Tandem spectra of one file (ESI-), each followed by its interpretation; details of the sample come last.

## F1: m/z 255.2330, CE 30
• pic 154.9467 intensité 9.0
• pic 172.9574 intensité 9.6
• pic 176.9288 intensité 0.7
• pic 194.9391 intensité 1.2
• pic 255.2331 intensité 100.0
Best ion formula, uncertain: C16H31O2-. RT = 1258 s

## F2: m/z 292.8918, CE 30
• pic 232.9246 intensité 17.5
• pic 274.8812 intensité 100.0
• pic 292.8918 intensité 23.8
Likely inorganic or metal-containing ion. This scan alone may not settle the call. Confidence 0.78. RT = 1261 s

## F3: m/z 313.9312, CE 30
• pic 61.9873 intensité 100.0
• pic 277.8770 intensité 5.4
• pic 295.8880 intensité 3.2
Likely inorganic or metal-containing ion. Confidence 0.80. RT = 1262 s

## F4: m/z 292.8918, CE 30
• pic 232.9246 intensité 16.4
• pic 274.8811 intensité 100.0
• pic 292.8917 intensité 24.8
Likely inorganic or metal-containing ion. This scan alone may not settle the call. Confidence 0.78. RT = 1265 s

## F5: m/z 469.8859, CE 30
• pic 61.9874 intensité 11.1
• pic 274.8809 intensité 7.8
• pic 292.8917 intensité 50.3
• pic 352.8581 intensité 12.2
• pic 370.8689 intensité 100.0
Likely inorganic or metal-containing ion. Confidence 0.80. RT = 1268 s

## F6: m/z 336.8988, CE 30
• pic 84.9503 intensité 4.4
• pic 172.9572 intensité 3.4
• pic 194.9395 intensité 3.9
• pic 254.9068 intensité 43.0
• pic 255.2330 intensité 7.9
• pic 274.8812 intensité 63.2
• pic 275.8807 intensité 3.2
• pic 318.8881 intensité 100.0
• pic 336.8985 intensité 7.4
Likely inorganic or metal-containing ion. Confidence 0.80. RT = 1272 s

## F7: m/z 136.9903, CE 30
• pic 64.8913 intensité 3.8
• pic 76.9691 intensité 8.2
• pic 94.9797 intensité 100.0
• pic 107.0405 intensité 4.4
Likely inorganic or metal-containing ion. This scan alone may not settle the call. Confidence 0.69. RT = 1272 s

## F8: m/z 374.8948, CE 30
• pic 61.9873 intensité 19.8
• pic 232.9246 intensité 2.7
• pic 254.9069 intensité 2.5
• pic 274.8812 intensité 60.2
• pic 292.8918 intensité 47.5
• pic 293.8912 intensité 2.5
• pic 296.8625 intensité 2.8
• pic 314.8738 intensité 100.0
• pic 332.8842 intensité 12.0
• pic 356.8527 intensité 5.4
Likely inorganic or metal-containing ion. Confidence 0.80. RT = 1280 s

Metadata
Species: Mus musculus
Acquired on: Thermo Q Exactive HF-X Orbitrap
Preparation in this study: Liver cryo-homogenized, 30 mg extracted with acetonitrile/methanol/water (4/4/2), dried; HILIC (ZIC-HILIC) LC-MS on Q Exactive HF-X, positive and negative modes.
Material: Liver
Treatment: fasting 18 h
Extract: acetonitrile/methanol/water 4/4/2
Method: HILIC negative mode
Genotype: hepatic Pptc7 knockout
Title: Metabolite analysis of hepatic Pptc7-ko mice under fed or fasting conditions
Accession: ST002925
